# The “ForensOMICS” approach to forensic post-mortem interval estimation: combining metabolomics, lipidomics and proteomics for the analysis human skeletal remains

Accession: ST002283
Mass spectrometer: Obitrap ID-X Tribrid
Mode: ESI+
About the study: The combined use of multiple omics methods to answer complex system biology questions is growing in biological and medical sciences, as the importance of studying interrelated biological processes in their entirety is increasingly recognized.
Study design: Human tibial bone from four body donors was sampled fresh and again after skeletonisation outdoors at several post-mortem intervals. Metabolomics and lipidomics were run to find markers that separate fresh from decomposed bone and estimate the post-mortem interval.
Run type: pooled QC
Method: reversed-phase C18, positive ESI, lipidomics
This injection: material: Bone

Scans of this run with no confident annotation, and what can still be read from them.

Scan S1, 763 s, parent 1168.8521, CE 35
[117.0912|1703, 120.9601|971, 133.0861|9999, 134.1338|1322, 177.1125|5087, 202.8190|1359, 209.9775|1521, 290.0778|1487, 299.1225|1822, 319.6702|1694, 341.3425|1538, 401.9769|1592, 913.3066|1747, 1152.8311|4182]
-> [M+NH4]+ of C58H118O21; a weak lead is CCCCCCCCCCCCCCCCCCOCCOCCOCCOCCOCCOCCOCCOCCOCCOCCOCCOCCOCCOCCOCCOCCOCCOCCOCCOCCO or something close to it. A better scan would help confirm this.
Peak formulas, by exact mass: 117.0912 C6H13O2+; 290.0778 C15H14O6+•; 341.3425 C22H45O2+
Candidates for C58H118O21 [M+NH4]+, with the chance of each: CCCCCCCCCCCCCCCCCCOCCOCCOCCOCCOCCOCCOCCOCCOCCOCCOCCOCCOCCOCCOCCOCCOCCOCCOCCOCCO (0.51); something else (0.49)

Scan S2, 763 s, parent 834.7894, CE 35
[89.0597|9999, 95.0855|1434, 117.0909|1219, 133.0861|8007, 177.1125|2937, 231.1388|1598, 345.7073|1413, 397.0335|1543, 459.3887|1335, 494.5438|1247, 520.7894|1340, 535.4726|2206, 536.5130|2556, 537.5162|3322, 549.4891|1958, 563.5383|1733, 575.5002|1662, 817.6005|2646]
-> Tentative composition C53H104NO5+. The spectrum may be mixed.
Peak formulas, by exact mass: 95.0855 C7H11+; 117.0909 C6H13O2+; 231.1388 C15H19O2+; 535.4726 C34H63O4+; 549.4891 C35H65O4+; 563.5383 C37H71O3+

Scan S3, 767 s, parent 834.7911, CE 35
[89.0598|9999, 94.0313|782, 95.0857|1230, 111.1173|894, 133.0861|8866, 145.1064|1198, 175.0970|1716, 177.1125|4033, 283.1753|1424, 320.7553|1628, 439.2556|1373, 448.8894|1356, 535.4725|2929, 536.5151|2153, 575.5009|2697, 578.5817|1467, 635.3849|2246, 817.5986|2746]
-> Tentative composition C53H104NO5+.
Peak formulas, by exact mass: 95.0857 C7H11+; 111.1173 C8H15+; 175.0970 C8H15O4+; 535.4725 C34H63O4+

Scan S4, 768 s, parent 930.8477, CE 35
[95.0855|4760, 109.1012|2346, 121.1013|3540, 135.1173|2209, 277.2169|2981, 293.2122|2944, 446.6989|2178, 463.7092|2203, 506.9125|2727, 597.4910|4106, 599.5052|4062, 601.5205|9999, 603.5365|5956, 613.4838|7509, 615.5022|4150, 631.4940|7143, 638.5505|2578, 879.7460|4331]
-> Tentative composition C59H112NO6+.

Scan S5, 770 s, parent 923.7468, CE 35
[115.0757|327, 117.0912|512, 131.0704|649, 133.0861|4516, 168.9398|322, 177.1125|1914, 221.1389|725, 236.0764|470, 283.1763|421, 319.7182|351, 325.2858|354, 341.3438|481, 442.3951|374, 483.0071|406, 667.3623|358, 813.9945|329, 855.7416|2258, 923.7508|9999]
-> Tentative composition C57H104KO6+. The spectrum may be mixed.
Peak formulas, by exact mass: 115.0757 C6H11O2+; 117.0912 C6H13O2+; 131.0704 C6H11O3+; 855.7416 C55H99O6+; 923.7508 C57H104KO6+ precursor

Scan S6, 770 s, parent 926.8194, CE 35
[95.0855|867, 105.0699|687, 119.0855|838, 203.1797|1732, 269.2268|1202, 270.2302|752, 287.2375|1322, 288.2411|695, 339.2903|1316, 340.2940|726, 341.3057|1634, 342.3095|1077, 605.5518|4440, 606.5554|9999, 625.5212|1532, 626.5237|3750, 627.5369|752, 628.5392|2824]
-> Composition C59H108NO6+; not identified further.

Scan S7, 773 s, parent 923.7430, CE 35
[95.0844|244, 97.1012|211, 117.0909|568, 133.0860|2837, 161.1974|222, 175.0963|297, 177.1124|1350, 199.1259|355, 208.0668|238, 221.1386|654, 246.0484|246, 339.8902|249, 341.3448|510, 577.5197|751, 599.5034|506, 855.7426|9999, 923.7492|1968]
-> Tentative composition C57H104KO6+.
Peak formulas, by exact mass: 117.0909 C6H13O2+; 577.5197 C37H69O4+; 599.5034 C39H67O4+; 855.7426 C55H99O6+; 923.7492 C57H104KO6+ precursor

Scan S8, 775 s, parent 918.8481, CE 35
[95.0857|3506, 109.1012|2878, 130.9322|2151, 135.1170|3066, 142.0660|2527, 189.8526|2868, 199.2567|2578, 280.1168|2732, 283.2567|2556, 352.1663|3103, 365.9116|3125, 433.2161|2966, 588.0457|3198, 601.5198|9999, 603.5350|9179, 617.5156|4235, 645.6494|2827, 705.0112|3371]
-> Tentative composition C58H112NO6+. Much of the strong signal is not assigned to this ion.

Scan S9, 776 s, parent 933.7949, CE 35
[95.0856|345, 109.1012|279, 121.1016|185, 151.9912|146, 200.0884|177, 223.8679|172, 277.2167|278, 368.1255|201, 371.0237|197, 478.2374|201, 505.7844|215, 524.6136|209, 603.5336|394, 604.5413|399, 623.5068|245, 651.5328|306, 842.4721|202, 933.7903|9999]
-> Tentative composition C61H105O6+. A better scan would help confirm this.

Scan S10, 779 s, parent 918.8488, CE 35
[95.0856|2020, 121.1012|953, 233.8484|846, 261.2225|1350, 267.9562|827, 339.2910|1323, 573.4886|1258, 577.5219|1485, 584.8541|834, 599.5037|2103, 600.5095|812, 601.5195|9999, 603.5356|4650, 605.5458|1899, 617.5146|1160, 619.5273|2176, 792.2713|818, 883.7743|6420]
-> Tentative composition C58H112NO6+. Much of the strong signal is not assigned to this ion.

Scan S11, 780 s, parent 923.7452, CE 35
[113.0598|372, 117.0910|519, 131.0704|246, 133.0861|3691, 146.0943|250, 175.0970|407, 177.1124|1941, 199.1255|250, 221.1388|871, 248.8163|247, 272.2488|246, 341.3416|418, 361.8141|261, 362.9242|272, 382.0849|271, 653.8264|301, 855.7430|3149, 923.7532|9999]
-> Fragments with one fitting formula: 131.0704 C6H11O3+, 117.0910 C6H13O2+, 113.0598 C6H9O2+. No confident formula. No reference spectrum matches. The spectrum may be mixed.

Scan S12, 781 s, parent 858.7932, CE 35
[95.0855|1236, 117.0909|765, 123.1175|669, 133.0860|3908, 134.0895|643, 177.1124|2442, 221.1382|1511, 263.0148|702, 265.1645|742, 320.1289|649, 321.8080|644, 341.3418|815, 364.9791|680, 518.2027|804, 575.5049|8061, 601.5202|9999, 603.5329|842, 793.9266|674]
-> Tentative composition C55H104NO5+. The spectrum may be mixed.
Peak formulas, by exact mass: 95.0855 C7H11+; 117.0909 C6H13O2+; 123.1175 C9H15+; 341.3418 C22H45O2+; 575.5049 C37H67O4+; 601.5202 C39H69O4+; 603.5329 C39H71O4+

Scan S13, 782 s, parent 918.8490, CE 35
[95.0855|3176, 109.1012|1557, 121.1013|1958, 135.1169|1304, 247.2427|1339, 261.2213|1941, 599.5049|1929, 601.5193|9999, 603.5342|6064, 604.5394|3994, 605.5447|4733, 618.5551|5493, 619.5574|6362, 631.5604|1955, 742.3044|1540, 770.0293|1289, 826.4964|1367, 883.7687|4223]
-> Composition C58H112NO6+; not identified further.

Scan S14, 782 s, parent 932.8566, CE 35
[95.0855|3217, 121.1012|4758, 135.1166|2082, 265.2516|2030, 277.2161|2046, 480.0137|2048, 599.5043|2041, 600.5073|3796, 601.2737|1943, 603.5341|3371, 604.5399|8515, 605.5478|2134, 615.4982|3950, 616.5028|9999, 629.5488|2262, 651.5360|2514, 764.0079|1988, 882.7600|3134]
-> Composition C59H112NO6+; not identified further. The selected precursor is its M+2 isotope peak.

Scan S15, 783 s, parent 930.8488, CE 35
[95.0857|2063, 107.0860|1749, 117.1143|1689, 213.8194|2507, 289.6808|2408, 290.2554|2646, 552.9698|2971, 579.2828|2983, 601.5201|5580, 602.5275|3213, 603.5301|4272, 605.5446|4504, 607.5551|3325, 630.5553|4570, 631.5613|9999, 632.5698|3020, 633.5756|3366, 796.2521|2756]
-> Composition C59H112NO6+; not identified further.

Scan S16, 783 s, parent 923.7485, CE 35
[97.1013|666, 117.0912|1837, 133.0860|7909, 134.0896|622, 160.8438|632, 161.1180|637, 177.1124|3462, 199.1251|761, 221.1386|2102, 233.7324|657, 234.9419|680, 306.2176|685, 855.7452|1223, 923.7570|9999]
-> Fragments with one fitting formula: 161.1180 C8H17O3+, 117.0912 C6H13O2+, 97.1013 C7H13+. No confident formula. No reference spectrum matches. The spectrum may be mixed.

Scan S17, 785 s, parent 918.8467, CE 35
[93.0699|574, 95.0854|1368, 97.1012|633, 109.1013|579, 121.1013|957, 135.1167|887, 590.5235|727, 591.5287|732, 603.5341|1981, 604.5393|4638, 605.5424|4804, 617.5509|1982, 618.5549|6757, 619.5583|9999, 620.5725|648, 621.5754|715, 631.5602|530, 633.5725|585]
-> Composition C58H112NO6+; not identified further.

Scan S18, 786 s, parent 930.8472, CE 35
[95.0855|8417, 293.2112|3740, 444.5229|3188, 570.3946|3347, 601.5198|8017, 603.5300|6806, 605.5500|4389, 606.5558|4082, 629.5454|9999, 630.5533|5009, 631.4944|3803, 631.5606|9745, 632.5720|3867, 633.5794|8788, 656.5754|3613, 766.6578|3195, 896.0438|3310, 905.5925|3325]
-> Composition C59H112NO6+; not identified further.

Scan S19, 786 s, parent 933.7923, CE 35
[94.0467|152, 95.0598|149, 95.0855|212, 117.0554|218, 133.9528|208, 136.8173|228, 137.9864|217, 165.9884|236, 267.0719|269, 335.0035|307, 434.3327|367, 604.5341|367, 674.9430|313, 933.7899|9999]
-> Tentative composition C61H105O6+. A better scan would help confirm this.

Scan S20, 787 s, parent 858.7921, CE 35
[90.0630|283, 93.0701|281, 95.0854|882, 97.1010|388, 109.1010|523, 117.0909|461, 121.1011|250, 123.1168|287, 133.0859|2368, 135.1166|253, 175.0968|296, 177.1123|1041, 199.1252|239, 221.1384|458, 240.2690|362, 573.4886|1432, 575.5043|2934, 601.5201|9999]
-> Tentative composition C55H104NO5+. The spectrum may be mixed.
Peak formulas, by exact mass: 95.0854 C7H11+; 109.1010 C8H13+; 117.0909 C6H13O2+; 573.4886 C37H65O4+; 575.5043 C37H67O4+; 601.5201 C39H69O4+

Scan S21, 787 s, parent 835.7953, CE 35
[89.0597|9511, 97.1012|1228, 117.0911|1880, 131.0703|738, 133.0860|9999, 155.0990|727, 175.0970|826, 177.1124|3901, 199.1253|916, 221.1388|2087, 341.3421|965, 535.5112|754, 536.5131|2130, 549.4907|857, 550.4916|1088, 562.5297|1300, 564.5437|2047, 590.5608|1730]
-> Tentative composition C53H104NO5+. The spectrum may be mixed.

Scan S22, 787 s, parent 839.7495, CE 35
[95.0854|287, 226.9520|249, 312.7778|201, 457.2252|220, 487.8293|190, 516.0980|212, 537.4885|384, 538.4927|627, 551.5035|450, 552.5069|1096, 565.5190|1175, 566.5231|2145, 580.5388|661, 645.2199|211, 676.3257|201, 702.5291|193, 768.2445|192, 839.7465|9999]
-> Composition C53H100NaO5+; not identified further. Another ion of the same compound would help confirm this.

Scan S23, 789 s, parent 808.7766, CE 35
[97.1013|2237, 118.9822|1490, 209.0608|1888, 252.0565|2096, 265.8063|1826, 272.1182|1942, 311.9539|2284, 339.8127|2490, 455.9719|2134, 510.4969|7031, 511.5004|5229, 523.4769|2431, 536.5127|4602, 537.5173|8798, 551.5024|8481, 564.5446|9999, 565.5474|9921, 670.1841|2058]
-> Composition C51H102NO5+; not identified further. A better scan would help confirm this.

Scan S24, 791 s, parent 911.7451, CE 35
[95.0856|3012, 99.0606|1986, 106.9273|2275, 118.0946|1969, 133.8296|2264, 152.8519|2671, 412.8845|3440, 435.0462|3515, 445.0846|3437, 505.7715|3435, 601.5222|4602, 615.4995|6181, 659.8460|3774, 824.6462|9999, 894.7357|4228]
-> Tentative composition C56H104KO6+. Another ion of the same compound would help confirm this. Much of the strong signal is not assigned to this ion.

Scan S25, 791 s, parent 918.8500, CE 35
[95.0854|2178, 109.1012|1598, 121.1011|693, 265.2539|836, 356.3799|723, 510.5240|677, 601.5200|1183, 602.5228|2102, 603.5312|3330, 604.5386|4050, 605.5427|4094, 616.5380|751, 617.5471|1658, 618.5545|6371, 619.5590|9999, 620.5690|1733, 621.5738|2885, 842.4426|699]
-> Composition C58H112NO6+; not identified further.
